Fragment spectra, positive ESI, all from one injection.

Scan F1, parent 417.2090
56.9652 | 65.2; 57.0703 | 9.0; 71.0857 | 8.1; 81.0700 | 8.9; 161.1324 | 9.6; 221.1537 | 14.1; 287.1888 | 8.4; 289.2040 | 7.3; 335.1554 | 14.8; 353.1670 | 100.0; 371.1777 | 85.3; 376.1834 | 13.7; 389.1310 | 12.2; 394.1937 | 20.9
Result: By mass alone: 161.1324 C12H17+, 81.0700 C6H9+, 71.0857 C5H11+, 57.0703 C4H9+. No formula scored well. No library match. Observed at 5.2 min.

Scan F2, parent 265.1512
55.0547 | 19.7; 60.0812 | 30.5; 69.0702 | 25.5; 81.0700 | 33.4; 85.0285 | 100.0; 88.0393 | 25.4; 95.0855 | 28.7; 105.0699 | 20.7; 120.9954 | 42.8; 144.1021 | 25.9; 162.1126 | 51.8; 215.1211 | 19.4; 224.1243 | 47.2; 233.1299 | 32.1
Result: By mass alone: 162.1126 C7H16NO3+, 144.1021 C7H14NO2+, 95.0855 C7H11+, 88.0393 C3H6NO2+, 85.0285 C4H5O2+, 81.0700 C6H9+, 69.0702 C5H9+, 60.0812 C3H10N+, 55.0547 C4H7+. No formula scored well. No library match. Observed at 4.4 min.

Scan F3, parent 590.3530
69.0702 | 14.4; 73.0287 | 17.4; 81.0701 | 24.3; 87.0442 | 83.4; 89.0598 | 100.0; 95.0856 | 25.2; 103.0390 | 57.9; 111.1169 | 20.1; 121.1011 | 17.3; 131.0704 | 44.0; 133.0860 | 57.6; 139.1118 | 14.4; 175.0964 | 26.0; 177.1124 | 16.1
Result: Ion C29H52NO11+, likely [M+NH4]+ of C29H48O11; structure open. (p = 0.84). Observed at 5.2 min.
Fragment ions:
69.0702 C5H9+
73.0287 C3H5O2+
81.0701 C6H9+
87.0442 C4H7O2+
89.0598 C4H9O2+
95.0856 C7H11+
103.0390 C4H7O3+
111.1169 C8H15+
121.1011 C9H13+
131.0704 C6H11O3+
139.1118 C9H15O+
175.0964 C8H15O4+
177.1124 C8H17O4+

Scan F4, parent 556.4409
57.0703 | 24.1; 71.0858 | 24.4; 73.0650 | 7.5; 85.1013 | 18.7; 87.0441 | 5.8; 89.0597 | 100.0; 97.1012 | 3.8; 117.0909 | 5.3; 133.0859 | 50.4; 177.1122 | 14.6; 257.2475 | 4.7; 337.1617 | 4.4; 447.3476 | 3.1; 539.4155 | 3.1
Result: Likely Octaethylene glycol monododecyl ether, CCCCCCCCCCCCOCCOCCOCCOCCOCCOCCOCCOCCO or a close isomer (C28H58O9, [M+NH4]+). Likely class: Organooxygen compounds. (p = 0.74). Observed at 6.2 min.
Fragment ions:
57.0703 C4H9+
71.0858 C5H11+
73.0650 C4H9O+
85.1013 C6H13+
87.0441 C4H7O2+
89.0597 C4H9O2+
117.0909 C6H13O2+
177.1122 C8H17O4+
257.2475 C16H33O2+
Structure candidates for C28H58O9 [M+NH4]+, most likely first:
Octaethylene glycol monododecyl ether, CCCCCCCCCCCCOCCOCCOCCOCCOCCOCCOCCOCCO (74%)
not listed (26%)

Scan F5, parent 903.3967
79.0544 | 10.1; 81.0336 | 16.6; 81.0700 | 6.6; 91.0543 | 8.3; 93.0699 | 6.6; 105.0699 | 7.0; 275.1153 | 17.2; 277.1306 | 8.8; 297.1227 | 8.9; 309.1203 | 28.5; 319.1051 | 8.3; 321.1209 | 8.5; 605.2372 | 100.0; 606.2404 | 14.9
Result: By mass alone: 105.0699 C8H9+, 93.0699 C7H9+, 91.0543 C7H7+, 81.0700 C6H9+, 81.0336 C5H5O+, 79.0544 C6H7+. No formula scored well. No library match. Observed at 5.3 min.

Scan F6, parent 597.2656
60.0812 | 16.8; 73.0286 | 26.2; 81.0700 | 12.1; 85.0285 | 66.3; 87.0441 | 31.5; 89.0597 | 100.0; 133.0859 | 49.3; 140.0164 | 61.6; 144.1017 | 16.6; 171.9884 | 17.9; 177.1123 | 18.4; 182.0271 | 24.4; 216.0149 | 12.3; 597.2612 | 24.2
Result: By mass alone: 89.0597 C4H9O2+, 87.0441 C4H7O2+, 85.0285 C4H5O2+, 81.0700 C6H9+, 73.0286 C3H5O2+, 60.0812 C3H10N+. No formula scored well. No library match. Observed at 4.3 min.

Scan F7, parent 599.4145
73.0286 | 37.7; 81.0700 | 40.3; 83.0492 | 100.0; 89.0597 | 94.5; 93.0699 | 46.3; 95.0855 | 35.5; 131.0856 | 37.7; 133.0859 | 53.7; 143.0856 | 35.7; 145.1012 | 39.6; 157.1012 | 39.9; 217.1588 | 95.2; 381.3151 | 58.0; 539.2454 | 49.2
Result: Ranked ion formulas (unconfirmed): C33H59O9+ (score 0.61, explains 89%). If right, neutral C33H58O9, [M+H]+. Under C33H59O9+: main product ions: 217.1588 C15H21O+, 157.1012 C12H13+, 145.1012 C11H13+, 143.0856 C11H11+, 131.0856 C10H11+, 95.0855 C7H11+, 93.0699 C7H9+, 83.0492 C5H7O+, 81.0700 C6H9+, 73.0286 C3H5O2+. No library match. Observed at 4.9 min.

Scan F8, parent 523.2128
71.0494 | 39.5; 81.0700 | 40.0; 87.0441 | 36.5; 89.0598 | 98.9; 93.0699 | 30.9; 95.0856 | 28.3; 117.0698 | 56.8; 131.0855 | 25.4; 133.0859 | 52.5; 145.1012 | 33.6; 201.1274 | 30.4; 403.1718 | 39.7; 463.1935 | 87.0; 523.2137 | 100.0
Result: Tentative composition C24H36NaO11+. This ion alone may not settle the call. (p = 0.71). Observed at 4.8 min.
Fragment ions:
71.0494 C4H7O+
81.0700 C6H9+
87.0441 C4H7O2+
89.0598 C4H9O2+
93.0699 C7H9+
95.0856 C7H11+
117.0698 C9H9+
131.0855 C10H11+
145.1012 C11H13+
201.1274 C14H17O+
403.1718 C20H28NaO7+
463.1935 C22H32NaO9+
523.2137 precursor

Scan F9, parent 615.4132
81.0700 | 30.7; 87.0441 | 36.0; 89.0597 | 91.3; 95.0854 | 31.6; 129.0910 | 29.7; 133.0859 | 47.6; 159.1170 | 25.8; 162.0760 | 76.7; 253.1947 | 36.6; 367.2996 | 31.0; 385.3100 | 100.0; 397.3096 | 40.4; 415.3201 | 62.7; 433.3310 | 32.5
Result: By mass alone: 159.1170 C12H15+, 129.0910 C7H13O2+, 95.0854 C7H11+, 89.0597 C4H9O2+, 87.0441 C4H7O2+, 81.0700 C6H9+. No formula scored well. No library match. Observed at 4.5 min.

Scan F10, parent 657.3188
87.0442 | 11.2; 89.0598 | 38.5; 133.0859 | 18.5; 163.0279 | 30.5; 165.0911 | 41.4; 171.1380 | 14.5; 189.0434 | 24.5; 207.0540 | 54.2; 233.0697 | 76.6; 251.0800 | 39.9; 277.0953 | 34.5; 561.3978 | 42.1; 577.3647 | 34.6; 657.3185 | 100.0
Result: Precursor loses SO3 to 577.3647. By mass alone: 171.1380 C10H19O2+, 89.0598 C4H9O2+, 87.0442 C4H7O2+. No formula scored well. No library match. Observed at 6.2 min.

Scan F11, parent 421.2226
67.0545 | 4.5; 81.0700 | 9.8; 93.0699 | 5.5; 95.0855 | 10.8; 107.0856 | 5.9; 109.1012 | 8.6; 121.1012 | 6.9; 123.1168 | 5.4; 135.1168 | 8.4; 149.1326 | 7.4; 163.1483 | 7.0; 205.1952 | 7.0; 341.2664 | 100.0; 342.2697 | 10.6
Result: Tentative composition C18H38NaO7S+. (p = 0.67). Observed at 5.8 min.
Fragment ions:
67.0545 C5H7+
81.0700 C6H9+
93.0699 C7H9+
95.0855 C7H11+
107.0856 C8H11+
109.1012 C8H13+
121.1012 C9H13+
123.1168 C9H15+
135.1168 C10H15+
149.1326 C11H17+
163.1483 C12H19+
205.1952 C15H25+
341.2664 C18H38NaO4+
Structure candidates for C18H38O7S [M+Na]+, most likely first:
2-[2-(2-dodecoxyethoxy)ethoxy]ethyl hydrogen sulfate, CCCCCCCCCCCCOCCOCCOCCOS(=O)(=O)O (35%)
not listed (65%)

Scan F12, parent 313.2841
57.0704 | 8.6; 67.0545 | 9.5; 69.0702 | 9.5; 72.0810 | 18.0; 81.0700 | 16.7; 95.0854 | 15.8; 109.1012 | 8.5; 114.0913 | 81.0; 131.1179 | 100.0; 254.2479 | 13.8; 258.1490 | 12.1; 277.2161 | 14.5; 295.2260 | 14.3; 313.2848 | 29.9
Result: Ion C18H37N2O2+, likely [M+H]+ of C18H36N2O2; structure open. Likely class: Carboximidic acids and derivatives. (p = 0.90). Observed at 5.8 min.
Fragment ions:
57.0704 C4H9+
67.0545 C5H7+
69.0702 C5H9+
72.0810 C4H10N+
81.0700 C6H9+
95.0854 C7H11+
109.1012 C8H13+
114.0913 C6H12NO+
131.1179 C6H15N2O+
254.2479 C16H32NO+
313.2848 precursor
Structure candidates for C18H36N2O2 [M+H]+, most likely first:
CCCCCCCCCCCC(=O)NCCCCNC(C)=O (in silico) (22%)
not listed (78%)

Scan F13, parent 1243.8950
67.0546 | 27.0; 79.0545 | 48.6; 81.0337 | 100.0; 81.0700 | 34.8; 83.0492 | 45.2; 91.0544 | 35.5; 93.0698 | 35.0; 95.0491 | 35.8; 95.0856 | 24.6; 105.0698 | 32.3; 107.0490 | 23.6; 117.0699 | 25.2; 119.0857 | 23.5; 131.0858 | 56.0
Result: By mass alone: 131.0858 C10H11+, 119.0857 C9H11+, 117.0699 C9H9+, 105.0698 C8H9+, 95.0856 C7H11+, 95.0491 C6H7O+, 93.0698 C7H9+, 91.0544 C7H7+, 83.0492 C5H7O+, 81.0700 C6H9+, 81.0337 C5H5O+, 79.0545 C6H7+, 67.0546 C5H7+. No formula scored well. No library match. Observed at 5.0 min.

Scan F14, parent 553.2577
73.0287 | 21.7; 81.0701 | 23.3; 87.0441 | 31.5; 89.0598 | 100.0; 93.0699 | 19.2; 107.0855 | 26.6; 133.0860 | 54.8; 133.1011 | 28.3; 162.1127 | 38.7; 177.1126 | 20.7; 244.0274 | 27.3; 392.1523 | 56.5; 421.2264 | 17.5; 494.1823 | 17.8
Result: By mass alone: 162.1127 C7H16NO3+, 107.0855 C8H11+, 93.0699 C7H9+, 89.0598 C4H9O2+, 87.0441 C4H7O2+, 81.0701 C6H9+, 73.0287 C3H5O2+. Ranked ion formulas (unconfirmed): C27H41N2O8S+ (score 0.28, explains 100%). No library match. Observed at 4.3 min.

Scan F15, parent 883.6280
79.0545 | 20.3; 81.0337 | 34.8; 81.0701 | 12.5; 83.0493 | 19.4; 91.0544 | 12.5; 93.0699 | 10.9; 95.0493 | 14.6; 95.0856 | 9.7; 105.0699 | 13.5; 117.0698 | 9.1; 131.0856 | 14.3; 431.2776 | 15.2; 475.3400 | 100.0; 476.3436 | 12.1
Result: By mass alone: 131.0856 C10H11+, 117.0698 C9H9+, 105.0699 C8H9+, 95.0856 C7H11+, 95.0493 C6H7O+, 93.0699 C7H9+, 91.0544 C7H7+, 83.0493 C5H7O+, 81.0701 C6H9+, 81.0337 C5H5O+, 79.0545 C6H7+. No formula scored well. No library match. Observed at 5.0 min.

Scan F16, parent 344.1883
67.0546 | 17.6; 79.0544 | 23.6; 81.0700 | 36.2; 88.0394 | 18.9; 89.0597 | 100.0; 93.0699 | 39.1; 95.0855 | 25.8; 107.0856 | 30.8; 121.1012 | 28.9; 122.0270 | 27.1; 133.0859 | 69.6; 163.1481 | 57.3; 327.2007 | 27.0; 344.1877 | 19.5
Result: Tentative composition C17H30NO4S+. (p = 0.63). Observed at 4.8 min.
Fragment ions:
67.0546 C5H7+
79.0544 C6H7+
81.0700 C6H9+
88.0394 C3H6NO2+
93.0699 C7H9+
95.0855 C7H11+
107.0856 C8H11+
121.1012 C9H13+
122.0270 C3H8NO2S+
163.1481 C12H19+
344.1877 precursor

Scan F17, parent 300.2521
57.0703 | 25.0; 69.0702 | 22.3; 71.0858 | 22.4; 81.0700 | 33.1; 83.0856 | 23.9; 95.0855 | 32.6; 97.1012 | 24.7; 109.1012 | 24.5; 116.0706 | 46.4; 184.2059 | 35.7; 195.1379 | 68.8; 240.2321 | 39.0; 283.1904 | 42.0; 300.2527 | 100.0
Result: Tentative composition C17H34NO3+. (p = 0.73). Observed at 5.9 min.
Fragment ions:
57.0703 C4H9+
69.0702 C5H9+
71.0858 C5H11+
81.0700 C6H9+
83.0856 C6H11+
95.0855 C7H11+
97.1012 C7H13+
109.1012 C8H13+
116.0706 C5H10NO2+
184.2059 C12H26N+
240.2321 C15H30NO+
300.2527 precursor

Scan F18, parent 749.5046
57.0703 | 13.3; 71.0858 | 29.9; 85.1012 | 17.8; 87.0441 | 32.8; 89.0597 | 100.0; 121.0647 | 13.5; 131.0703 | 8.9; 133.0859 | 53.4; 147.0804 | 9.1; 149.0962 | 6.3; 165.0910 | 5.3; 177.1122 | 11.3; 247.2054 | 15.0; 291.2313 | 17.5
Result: [M+H]+ of C39H72O13; a weak lead is CCCCCCCCCc1ccc(OCCOCCOCCOCCOCCOCCOCCOCCOCCOCCOCCOCCO)cc1 or something close to it. (p = 0.52). Observed at 6.7 min.
Fragment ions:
57.0703 C4H9+
71.0858 C5H11+
85.1012 C6H13+
87.0441 C4H7O2+
89.0597 C4H9O2+
121.0647 C8H9O+
131.0703 C6H11O3+
147.0804 C10H11O+
149.0962 C10H13O+
165.0910 C10H13O2+
177.1122 C8H17O4+
247.2054 C17H27O+
291.2313 C19H31O2+
Structure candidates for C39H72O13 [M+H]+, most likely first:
CCCCCCCCCc1ccc(OCCOCCOCCOCCOCCOCCOCCOCCOCCOCCOCCOCCO)cc1 (38%)
not listed (62%)

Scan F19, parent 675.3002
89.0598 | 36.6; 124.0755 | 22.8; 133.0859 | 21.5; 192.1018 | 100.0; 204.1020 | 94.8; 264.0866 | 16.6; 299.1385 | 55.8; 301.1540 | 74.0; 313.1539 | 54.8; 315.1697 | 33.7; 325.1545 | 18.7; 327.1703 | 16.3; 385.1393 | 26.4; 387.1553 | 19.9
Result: By mass alone: 89.0598 C4H9O2+. No formula scored well. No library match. Observed at 4.8 min.

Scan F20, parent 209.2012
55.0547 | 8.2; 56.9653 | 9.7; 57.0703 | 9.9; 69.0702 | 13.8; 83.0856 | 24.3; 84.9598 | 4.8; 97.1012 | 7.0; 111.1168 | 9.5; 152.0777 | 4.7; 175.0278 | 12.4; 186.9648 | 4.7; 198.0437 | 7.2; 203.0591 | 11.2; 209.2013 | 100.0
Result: Tentative composition C13H25N2+. (p = 0.82). Observed at 4.7 min.
Fragment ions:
55.0547 C4H7+
57.0703 C4H9+
69.0702 C5H9+
83.0856 C6H11+
97.1012 C7H13+
111.1168 C8H15+
209.2013 precursor

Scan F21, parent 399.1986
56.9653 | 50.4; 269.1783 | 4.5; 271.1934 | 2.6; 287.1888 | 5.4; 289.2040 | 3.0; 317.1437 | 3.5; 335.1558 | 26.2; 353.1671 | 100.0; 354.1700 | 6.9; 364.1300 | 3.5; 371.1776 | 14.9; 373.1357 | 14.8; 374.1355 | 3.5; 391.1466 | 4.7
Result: Tentative composition C18H32NaO8+. This ion alone may not settle the call. Some main peaks are unassigned, so the spectrum may be mixed. Observed at 5.2 min.

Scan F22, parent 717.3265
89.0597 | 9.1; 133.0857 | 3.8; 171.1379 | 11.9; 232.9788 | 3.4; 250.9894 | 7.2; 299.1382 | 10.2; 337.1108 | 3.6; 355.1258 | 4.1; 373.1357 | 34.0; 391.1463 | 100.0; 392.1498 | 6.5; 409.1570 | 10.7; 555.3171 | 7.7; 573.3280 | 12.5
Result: By mass alone: 171.1379 C10H19O2+, 89.0597 C4H9O2+. No formula scored well. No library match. Observed at 5.3 min.

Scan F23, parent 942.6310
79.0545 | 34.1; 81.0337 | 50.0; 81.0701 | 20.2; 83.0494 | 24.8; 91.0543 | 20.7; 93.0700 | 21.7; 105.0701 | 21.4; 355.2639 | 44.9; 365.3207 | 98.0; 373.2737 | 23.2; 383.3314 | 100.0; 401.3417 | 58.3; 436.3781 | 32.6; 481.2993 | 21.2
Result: Tentative composition C54H88NO12+. This ion alone may not settle the call. (p = 0.52). Observed at 4.9 min.
Fragment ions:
79.0545 C6H7+
81.0337 C5H5O+
81.0701 C6H9+
83.0494 C5H7O+
91.0543 C7H7+
93.0700 C7H9+
105.0701 C8H9+
355.2639 C24H35O2+
365.3207 C27H41+
373.2737 C24H37O3+
383.3314 C27H43O+
401.3417 C27H45O2+
436.3781 C27H50NO3+
481.2993 C23H45O10+

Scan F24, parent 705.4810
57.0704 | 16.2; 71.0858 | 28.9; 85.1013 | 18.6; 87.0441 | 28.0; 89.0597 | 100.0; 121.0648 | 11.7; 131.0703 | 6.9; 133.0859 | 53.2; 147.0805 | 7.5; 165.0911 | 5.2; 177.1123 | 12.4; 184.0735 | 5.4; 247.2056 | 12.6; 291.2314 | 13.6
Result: [M+H]+ of C37H68O12; a weak lead is CCCCCCCCCc1ccc(OCCOCCOCCOCCOCCOCCOCCOCCOCCOCCOCCO)cc1 or something close to it. (p = 0.52). Observed at 6.7 min.
Fragment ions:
57.0704 C4H9+
71.0858 C5H11+
85.1013 C6H13+
87.0441 C4H7O2+
89.0597 C4H9O2+
121.0648 C8H9O+
131.0703 C6H11O3+
147.0805 C10H11O+
165.0911 C10H13O2+
177.1123 C8H17O4+
247.2056 C17H27O+
291.2314 C19H31O2+
Structure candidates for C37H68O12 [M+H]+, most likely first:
CCCCCCCCCc1ccc(OCCOCCOCCOCCOCCOCCOCCOCCOCCOCCOCCO)cc1 (30%)
not listed (70%)

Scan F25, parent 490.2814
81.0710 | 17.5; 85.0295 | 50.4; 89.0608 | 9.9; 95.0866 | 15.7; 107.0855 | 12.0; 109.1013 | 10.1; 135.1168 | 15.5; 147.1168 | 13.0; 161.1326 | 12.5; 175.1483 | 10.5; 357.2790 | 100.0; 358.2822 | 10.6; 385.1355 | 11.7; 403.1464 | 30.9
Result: Tentative composition C24H44NO7S+. This scan alone may not settle the call. Observed at 4.8 min.

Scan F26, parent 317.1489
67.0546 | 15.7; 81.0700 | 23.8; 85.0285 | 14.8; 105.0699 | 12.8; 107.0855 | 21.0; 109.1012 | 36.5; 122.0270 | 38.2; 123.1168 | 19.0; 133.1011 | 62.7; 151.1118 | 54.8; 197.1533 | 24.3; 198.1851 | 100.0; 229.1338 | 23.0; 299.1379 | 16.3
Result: Tentative composition C17H21N2O4+. (p = 0.63). Observed at 4.3 min.
Fragment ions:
67.0546 C5H7+
81.0700 C6H9+
85.0285 C4H5O2+
105.0699 C8H9+
107.0855 C8H11+
109.1012 C8H13+
123.1168 C9H15+
151.1118 C10H15O+
229.1338 C14H17N2O+
299.1379 C17H19N2O3+

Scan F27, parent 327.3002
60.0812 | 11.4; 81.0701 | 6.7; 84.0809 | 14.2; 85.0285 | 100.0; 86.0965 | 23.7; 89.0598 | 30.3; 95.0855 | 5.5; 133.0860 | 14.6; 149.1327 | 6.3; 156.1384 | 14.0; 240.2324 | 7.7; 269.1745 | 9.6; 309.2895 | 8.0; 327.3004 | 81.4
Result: Tentative composition C19H39N2O2+. This ion alone may not settle the call. (p = 0.58). Observed at 5.0 min.
Fragment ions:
60.0812 C3H10N+
81.0701 C6H9+
84.0809 C5H10N+
85.0285 C4H5O2+
86.0965 C5H12N+
95.0855 C7H11+
149.1327 C11H17+
156.1384 C9H18NO+
240.2324 C15H30NO+
309.2895 C19H37N2O+
327.3004 precursor

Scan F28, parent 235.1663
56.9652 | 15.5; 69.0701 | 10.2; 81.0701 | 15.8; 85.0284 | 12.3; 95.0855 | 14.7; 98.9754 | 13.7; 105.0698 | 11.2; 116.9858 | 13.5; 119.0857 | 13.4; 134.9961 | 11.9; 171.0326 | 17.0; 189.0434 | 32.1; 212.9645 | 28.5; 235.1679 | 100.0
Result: Ion formula C13H24NaO2+; adduct and structure open. This ion alone may not settle the call. Observed at 5.2 min.

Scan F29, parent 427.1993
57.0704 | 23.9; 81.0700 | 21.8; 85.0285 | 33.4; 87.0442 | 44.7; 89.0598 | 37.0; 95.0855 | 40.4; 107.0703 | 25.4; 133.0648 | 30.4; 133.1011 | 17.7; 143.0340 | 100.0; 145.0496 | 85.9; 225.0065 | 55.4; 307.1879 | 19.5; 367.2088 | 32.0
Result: By mass alone: 107.0703 C4H11O3+, 95.0855 C7H11+, 89.0598 C4H9O2+, 87.0442 C4H7O2+, 85.0285 C4H5O2+, 81.0700 C6H9+, 57.0704 C4H9+. No formula scored well. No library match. Observed at 5.2 min.

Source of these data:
Organism: Homo sapiens
MS platform: Q Exactive
Study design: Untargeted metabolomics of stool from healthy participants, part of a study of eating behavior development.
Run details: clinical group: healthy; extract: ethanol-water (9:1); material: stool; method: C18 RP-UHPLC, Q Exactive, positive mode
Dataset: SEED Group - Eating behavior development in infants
